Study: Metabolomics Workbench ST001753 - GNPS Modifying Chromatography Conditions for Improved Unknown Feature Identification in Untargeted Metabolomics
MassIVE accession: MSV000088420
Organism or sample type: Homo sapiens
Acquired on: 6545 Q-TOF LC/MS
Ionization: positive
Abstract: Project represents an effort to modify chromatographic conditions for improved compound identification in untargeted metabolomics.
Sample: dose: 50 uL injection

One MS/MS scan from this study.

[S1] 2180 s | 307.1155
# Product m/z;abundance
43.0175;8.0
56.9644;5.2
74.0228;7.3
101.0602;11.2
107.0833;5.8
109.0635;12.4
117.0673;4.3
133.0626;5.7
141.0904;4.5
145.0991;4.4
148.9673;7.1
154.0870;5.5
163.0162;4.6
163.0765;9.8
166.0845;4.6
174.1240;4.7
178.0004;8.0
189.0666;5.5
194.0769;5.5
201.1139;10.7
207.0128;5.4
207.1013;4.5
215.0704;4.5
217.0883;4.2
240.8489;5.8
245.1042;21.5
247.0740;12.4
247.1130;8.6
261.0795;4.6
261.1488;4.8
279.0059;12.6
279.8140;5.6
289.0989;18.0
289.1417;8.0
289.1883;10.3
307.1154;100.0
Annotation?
Tentative composition C14H20NaO6+.
